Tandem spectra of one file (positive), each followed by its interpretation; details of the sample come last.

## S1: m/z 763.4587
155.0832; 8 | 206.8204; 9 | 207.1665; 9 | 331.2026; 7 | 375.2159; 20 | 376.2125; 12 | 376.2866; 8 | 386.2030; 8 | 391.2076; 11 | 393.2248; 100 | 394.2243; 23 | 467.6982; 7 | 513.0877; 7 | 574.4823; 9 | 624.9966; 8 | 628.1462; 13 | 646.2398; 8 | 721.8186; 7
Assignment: Ion formula probably C40H68NaO12+. Estimated probability 0.85. Elutes at 274 s.

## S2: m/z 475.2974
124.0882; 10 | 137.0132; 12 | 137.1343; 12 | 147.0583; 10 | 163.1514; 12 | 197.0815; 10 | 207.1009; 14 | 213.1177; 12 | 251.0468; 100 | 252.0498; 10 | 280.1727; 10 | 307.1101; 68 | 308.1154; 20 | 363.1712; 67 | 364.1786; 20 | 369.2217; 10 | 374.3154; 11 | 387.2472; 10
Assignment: Ion formula probably C28H44O4P+. Class: Organic phosphoric acids and derivatives. Estimated probability 0.82. Elutes at 520 s.
Chance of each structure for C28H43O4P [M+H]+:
- CC(C)(C)CC(C)(C)c1ccc(OP(=O)(O)Oc2ccc(C(C)(C)CC(C)(C)C)cc2)cc1 20%
- bis(4-tert-butylphenyl) 2-ethylhexyl phosphate, CCCCC(CC)COP(=O)(Oc1ccc(C(C)(C)C)cc1)Oc1ccc(C(C)(C)C)cc1 7%
- 2-hexyldecyl diphenyl phosphate, CCCCCCCCC(CCCCCC)COP(=O)(Oc1ccccc1)Oc1ccccc1 5%
- bis(2,4-ditert-butylphenyl) hydrogen phosphate, CC(C)(C)c1ccc(OP(=O)(O)Oc2ccc(C(C)(C)C)cc2C(C)(C)C)c(C(C)(C)C)c1 4%
- bis(4-octylphenyl) hydrogen phosphate, CCCCCCCCc1ccc(OP(=O)(O)Oc2ccc(CCCCCCCC)cc2)cc1 4%
- not listed 60%
Peak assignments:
- m/z 251.0468 C12H12O4P+
- m/z 307.1101 C16H20O4P+
- m/z 363.1712 C20H28O4P+
- m/z 364.1786 C20H29O4P+•

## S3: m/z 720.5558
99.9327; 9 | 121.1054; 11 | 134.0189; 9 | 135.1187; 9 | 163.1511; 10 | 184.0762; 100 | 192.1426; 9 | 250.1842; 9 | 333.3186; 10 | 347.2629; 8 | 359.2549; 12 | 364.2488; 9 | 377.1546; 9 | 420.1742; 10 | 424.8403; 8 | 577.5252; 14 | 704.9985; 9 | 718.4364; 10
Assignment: Tentatively the lipid PC 31:0 (C39H79NO8P, [M]+). Estimated probability 0.58. Elutes at 538 s.
Peak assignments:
- m/z 184.0762 C12H10NO+
- m/z 364.2488 C21H34NO4+

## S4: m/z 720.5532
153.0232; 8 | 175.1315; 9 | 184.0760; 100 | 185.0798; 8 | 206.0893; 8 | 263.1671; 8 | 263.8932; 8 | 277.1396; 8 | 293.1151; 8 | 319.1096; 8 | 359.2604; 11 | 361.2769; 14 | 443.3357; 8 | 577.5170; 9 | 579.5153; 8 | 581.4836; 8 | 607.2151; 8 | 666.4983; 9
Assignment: C39H79NO8P+; most likely C39H78NO8P as [M+H]+. No structure assigned. Class: Glycerophospholipids. Estimated probability 0.78. Elutes at 540 s.
Peak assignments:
- m/z 184.0760 C12H10NO+
- m/z 293.1151 C12H22O6P+
- m/z 361.2769 C26H35N+•
- m/z 577.5170 C37H69O4+

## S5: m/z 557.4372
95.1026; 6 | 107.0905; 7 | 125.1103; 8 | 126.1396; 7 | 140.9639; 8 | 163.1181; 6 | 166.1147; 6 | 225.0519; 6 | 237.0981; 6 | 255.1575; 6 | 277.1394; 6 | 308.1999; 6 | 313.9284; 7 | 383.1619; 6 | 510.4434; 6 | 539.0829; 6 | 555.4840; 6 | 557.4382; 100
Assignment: Ion formula probably C30H62NaO7+. Another ion of the same compound would help confirm this. Elutes at 612 s.

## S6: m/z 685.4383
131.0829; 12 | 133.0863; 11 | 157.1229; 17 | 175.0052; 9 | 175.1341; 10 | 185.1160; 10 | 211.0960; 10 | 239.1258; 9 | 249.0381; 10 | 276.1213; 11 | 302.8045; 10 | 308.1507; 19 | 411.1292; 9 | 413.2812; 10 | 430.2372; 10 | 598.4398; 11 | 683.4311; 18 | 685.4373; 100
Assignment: Ion formula probably C42H63NaO4P+. Another ion of the same compound would help confirm this. Elutes at 622 s.

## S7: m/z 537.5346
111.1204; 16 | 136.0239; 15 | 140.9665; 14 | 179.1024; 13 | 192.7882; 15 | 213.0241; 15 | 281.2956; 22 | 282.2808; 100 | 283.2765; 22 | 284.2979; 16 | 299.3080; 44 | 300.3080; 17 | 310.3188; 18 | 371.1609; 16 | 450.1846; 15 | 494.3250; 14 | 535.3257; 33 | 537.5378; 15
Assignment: Ion formula probably C34H69N2O2+. Much of the strong signal is not assigned to this ion. Elutes at 658 s.

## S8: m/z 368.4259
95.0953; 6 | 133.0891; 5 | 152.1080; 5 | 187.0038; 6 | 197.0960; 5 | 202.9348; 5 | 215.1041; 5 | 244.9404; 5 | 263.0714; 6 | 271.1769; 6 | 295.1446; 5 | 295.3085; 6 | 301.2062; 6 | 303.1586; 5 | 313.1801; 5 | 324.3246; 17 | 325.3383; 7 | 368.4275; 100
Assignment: Ion formula probably C25H54N+. A better scan would help confirm this. Elutes at 754 s.

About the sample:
Organism or sample type: Mus musculus
Acquired on: maXis
Sex: female
Health: healthy
Extract: ethanol-water (9:1)
Method: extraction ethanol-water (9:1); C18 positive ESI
Genotype: specific pathogen free
Data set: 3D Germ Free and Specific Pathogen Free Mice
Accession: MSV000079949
